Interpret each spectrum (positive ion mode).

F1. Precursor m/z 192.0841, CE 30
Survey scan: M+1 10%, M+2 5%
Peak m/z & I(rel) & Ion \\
76.0428 & 2 &  \\
91.0552 & 3 & C7H7+ \\
119.0494 & 13 &  \\
125.1501 & 2 &  \\
145.8370 & 2 &  \\
149.0297 & 14 & C8H7NS+• \\
150.0372 & 5 & C8H8NS+ (C3H6 lost) \\
163.0452 & 14 & C9H9NS+• \\
164.1278 & 2 &  \\
164.8867 & 3 &  \\
164.9371 & 6 &  \\
192.0842 & 100 & precursor \\
Interpretation: Ion formula probably C11H14NS+. This spectrum alone may not be enough to confirm it. Confidence 0.84. RT 586 s.

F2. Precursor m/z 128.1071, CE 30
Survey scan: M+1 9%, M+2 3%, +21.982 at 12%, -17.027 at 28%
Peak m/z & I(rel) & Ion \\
55.0551 & 42 & C4H7+ (C3H7NO lost) \\
58.9370 & 7 &  \\
83.0863 & 100 & C6H11+ (CH3NO lost) \\
86.0971 & 19 & C5H12N+ (C2H2O lost) \\
100.0877 & 9 &  \\
112.0764 & 14 & C6H10NO+ (CH4 lost) \\
128.1072 & 70 & precursor \\
Interpretation: [M+H]+ of C7H13NO; best candidate, uncertain: N-Cyclohexylformamide, O=CNC1CCCCC1. Confidence 0.54. RT 586 s.
Chance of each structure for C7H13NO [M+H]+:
54% N-Cyclohexylformamide, O=CNC1CCCCC1
4% Cyclohexanecarboxamide, NC(=O)C1CCCCC1
42% none of these

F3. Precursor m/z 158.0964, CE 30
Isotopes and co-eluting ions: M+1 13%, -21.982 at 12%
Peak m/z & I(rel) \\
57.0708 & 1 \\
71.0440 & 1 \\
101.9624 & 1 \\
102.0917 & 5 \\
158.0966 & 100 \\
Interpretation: Ion formula probably C11H12N+. A better scan would help confirm this. RT 587 s.

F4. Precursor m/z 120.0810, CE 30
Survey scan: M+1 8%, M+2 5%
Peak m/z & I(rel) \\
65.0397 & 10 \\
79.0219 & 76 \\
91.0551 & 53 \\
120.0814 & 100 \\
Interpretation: Composition C8H10N+; not identified further. RT 588 s.

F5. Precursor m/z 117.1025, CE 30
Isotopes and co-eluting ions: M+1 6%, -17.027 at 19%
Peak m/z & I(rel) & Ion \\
59.0501 & 1 &  \\
72.0452 & 77 & C3H6NO+ (C2H7N lost) \\
74.0972 & 100 & C4H12N+ (HNCO lost) \\
100.0762 & 62 & C5H10NO+ (NH3 lost) \\
117.1027 & 18 & precursor \\
Interpretation: Likely 1,1-diethylurea, CCN(CC)C(N)=O (C5H12N2O, [M+H]+). Likely class: Organic carbonic acids and derivatives. Confidence 0.75. RT 588 s.
Chance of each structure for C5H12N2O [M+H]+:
75% 1,1-diethylurea, CCN(CC)C(N)=O
25% none of these

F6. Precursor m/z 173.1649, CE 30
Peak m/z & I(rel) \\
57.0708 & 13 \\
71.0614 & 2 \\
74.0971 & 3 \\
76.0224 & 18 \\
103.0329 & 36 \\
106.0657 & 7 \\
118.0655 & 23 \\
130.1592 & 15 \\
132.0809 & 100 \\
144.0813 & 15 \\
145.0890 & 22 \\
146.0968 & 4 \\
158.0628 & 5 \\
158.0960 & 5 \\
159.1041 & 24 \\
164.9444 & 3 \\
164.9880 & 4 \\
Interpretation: Ion formula probably C9H21N2O+. This spectrum alone may not be enough to confirm it. Some main peaks are unassigned, so the spectrum may be mixed. The spectrum may be mixed. RT 588 s.

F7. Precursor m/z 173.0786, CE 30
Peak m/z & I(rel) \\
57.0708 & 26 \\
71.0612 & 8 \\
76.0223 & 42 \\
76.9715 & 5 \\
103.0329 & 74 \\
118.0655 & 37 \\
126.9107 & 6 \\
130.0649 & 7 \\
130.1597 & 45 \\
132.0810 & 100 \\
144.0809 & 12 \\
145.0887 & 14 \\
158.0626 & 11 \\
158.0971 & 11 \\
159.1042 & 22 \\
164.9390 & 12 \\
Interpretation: Small ions: 71.0612 C3H7N2+, 57.0708 C4H9+. No confident formula. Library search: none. The spectrum may be mixed. RT 589 s.

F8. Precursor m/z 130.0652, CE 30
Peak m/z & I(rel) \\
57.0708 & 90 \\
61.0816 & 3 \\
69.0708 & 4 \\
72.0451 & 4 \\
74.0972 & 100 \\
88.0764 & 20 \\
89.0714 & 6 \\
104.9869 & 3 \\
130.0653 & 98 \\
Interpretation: Small ions: 57.0708 C4H9+. No confident formula. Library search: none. The spectrum may be mixed. RT 589 s.

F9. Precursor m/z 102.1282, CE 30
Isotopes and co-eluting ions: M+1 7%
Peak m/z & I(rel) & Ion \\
56.9656 & 1 &  \\
58.0660 & 6 & C3H8N+ (C3H8 lost) \\
72.0816 & 4 & C4H10N+ (C2H6 lost) \\
74.0610 & 3 &  \\
74.0972 & 21 & C4H12N+ (C2H4 lost) \\
102.1282 & 100 & precursor \\
Interpretation: Likely Triethylamine, CCN(CC)CC (C6H15N, [M+H]+). Likely class: Organonitrogen compounds. Confidence 0.77. RT 589 s.
Chance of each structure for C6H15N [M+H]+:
77% Triethylamine, CCN(CC)CC
23% none of these

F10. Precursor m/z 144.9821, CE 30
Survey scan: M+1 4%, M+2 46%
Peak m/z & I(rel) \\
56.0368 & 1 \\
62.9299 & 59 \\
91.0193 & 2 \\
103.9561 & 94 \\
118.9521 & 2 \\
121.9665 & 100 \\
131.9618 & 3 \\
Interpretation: Reads as inorganic or metal-containing ion. Confidence 0.80. RT 590 s.

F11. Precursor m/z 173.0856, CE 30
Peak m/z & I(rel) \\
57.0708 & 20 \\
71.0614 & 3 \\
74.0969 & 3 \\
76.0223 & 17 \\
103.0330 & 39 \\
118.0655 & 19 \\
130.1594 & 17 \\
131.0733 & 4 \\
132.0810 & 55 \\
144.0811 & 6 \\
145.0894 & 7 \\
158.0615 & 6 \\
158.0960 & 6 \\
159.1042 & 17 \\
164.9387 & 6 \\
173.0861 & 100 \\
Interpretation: Ion formula probably C6H13N4S+. The spectrum may be mixed. RT 590 s.

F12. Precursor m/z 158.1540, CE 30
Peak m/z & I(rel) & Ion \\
99.8776 & 10 &  \\
102.0917 & 63 & C5H12NO+ (C4H8 lost) \\
158.1539 & 100 & precursor \\
Interpretation: Likely formula C9H19NO ([M+H]+, ion C9H20NO+). A better scan would help confirm this. Confidence 0.73. The spectrum may be mixed. RT 590 s.
Chance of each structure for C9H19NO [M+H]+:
11% N-tert-butyl-2,2-dimethylpropanamide, CC(C)(C)NC(=O)C(C)(C)C
6% N,N-dibutylformamide, CCCCN(C=O)CCCC
4% 3-(tert-butylamino)pentan-2-one, CCC(NC(C)(C)C)C(C)=O
79% none of these

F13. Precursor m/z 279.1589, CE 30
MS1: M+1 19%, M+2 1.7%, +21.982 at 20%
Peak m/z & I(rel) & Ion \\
57.0708 & 10 & C4H9+ \\
121.0287 & 2 &  \\
148.9755 & 1 &  \\
149.0235 & 100 & C8H5O3+ \\
150.0271 & 4 &  \\
Interpretation: [M+H]+ of C16H22O4; a weak lead is Dibutyl phthalate, CCCCOC(=O)c1ccccc1C(=O)OCCCC or something close to it. Likely class: Benzene and substituted derivatives. Confidence 0.68. RT 591 s.
Chance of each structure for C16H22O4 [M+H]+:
68% Dibutyl phthalate, CCCCOC(=O)c1ccccc1C(=O)OCCCC
9% Diisobutyl phthalate, CC(C)COC(=O)c1ccccc1C(=O)OCC(C)C
23% none of these

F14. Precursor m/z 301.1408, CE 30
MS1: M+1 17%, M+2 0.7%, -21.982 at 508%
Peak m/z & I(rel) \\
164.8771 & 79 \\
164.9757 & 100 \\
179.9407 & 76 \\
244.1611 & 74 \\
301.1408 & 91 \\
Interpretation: Ion formula probably C16H22NaO4+. Some main peaks are unassigned, so the spectrum may be mixed. RT 591 s.

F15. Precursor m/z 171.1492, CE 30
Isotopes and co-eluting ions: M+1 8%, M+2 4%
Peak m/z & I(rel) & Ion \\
55.0553 & 19 & C4H7+ \\
57.0710 & 14 & C4H9+ \\
67.0555 & 16 & C5H7+ \\
72.0453 & 94 & C3H6NO+ (C6H13N lost) \\
83.0863 & 55 & C6H11+ (C3H8N2O lost) \\
89.0717 & 100 & C3H9N2O+ (C6H10 lost) \\
131.9446 & 18 &  \\
164.9294 & 25 &  \\
171.1487 & 25 & precursor \\
Interpretation: Likely formula C9H18N2O ([M+H]+, ion C9H19N2O+). Confidence 0.88. RT 591 s.
Chance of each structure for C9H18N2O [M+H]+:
16% 3-Cyclohexyl-1,1-dimethylurea, CN(C)C(=O)NC1CCCCC1
84% none of these

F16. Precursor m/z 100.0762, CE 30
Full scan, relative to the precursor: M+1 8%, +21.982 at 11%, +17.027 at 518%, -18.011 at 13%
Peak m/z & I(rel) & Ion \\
55.0551 & 19 & C4H7+ (CH3NO lost) \\
58.0297 & 2 & C2H4NO+ (C3H6 lost) \\
59.0499 & 1 & C3H7O+ (C2H3N lost) \\
60.0453 & 8 & C2H6NO+ (C3H4 lost) \\
64.9865 & 1 &  \\
69.0343 & 5 & C4H5O+ (CH5N lost) \\
72.0454 & 1 & C3H6NO+ (C2H4 lost) \\
82.0659 & 1 &  \\
83.0862 & 31 &  \\
100.0763 & 100 & precursor \\
Interpretation: Ion formula probably C5H10NO+. Confidence 0.88. RT 591 s.
Chance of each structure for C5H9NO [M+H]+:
10% alpha-Valerolactam, CCCC1NC1=O
90% none of these

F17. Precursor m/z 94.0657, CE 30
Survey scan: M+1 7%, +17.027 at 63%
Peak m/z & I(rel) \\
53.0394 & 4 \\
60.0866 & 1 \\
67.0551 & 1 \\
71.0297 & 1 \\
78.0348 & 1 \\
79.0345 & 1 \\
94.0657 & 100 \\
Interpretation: Mass differences fit HCN to 67.0551. Small ions: 78.0348 C5H4N+, 67.0551 C5H7+, 53.0394 C4H5+. No confident formula. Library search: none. RT 592 s.

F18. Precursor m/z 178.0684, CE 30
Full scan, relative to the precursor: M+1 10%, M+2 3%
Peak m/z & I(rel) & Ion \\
59.0039 & 2 &  \\
68.0504 & 3 & C4H6N+ \\
70.0570 & 2 &  \\
96.0450 & 4 &  \\
120.0929 & 2 &  \\
121.0841 & 3 &  \\
136.0216 & 14 & C7H6NS+ (C3H6 lost) \\
163.0450 & 20 & C9H9NS+• \\
164.9285 & 5 &  \\
172.9721 & 3 &  \\
178.0688 & 100 & precursor \\
Interpretation: Composition C10H12NS+; not identified further. A better scan would help confirm this. Confidence 0.97. RT 593 s.

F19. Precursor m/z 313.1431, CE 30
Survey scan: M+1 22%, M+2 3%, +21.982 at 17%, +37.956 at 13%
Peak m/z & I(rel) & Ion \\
56.9039 & 2 &  \\
71.8836 & 2 &  \\
91.0549 & 100 & C7H7+ \\
103.9556 & 2 &  \\
129.9561 & 2 &  \\
149.0237 & 27 & C8H5O3+ \\
164.9304 & 4 &  \\
289.0485 & 3 &  \\
Interpretation: [M+H]+ of C19H20O4; a weak lead is Benzyl butyl phthalate, CCCCOC(=O)c1ccccc1C(=O)OCc1ccccc1 or something close to it. Likely class: Benzene and substituted derivatives. Confidence 0.66. RT 593 s.
Chance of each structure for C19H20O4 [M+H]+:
66% Benzyl butyl phthalate, CCCCOC(=O)c1ccccc1C(=O)OCc1ccccc1
34% none of these

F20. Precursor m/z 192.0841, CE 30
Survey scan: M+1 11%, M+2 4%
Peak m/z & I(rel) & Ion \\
50.9758 & 2 &  \\
65.8869 & 2 &  \\
119.0495 & 16 &  \\
149.0296 & 14 & C8H7NS+• \\
150.0378 & 3 & C8H8NS+ (C3H6 lost) \\
163.0449 & 14 & C9H9NS+• \\
164.9433 & 4 &  \\
164.9561 & 2 &  \\
192.0843 & 100 & precursor \\
Interpretation: Ion formula probably C11H14NS+. This spectrum alone may not be enough to confirm it. Confidence 0.84. RT 594 s.

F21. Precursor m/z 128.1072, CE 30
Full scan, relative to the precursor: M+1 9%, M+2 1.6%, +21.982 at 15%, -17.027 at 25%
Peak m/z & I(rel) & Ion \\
51.9082 & 6 &  \\
55.0551 & 42 & C4H7+ (C3H7NO lost) \\
57.0834 & 7 &  \\
69.0706 & 12 & C5H9+ (C2H5NO lost) \\
83.0862 & 100 & C6H11+ (CH3NO lost) \\
86.0973 & 15 & C5H12N+ (C2H2O lost) \\
117.0667 & 8 &  \\
128.1071 & 60 & precursor \\
Interpretation: [M+H]+ of C7H13NO; best candidate, uncertain: N-Cyclohexylformamide, O=CNC1CCCCC1. Confidence 0.54. RT 594 s.
Chance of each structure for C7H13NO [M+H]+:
54% N-Cyclohexylformamide, O=CNC1CCCCC1
4% Cyclohexanecarboxamide, NC(=O)C1CCCCC1
42% none of these

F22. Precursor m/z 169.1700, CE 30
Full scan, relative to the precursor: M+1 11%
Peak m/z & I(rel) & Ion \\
52.0599 & 17 &  \\
57.0708 & 24 & C4H9+ \\
63.9621 & 14 &  \\
67.9732 & 18 &  \\
86.0970 & 100 & C5H12N+ (C5H9N lost) \\
164.9533 & 24 &  \\
169.1707 & 30 & precursor \\
Interpretation: Composition C10H21N2+; not identified further. A better scan would help confirm this. Confidence 0.97. RT 594 s.

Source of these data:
Source: Homo sapiens
MS platform: Thermo Q Exactive Orbitrap
Material: cultured cells
Strain: 5637 bladder cancer cell line
Time: 24 h
Method: positive mode, reversed phase
Sample: chromatography: Reversed phase; Acquity UPLC HSS T3 (150 x 2.1mm,1.8um); sample source: T24 cells
Data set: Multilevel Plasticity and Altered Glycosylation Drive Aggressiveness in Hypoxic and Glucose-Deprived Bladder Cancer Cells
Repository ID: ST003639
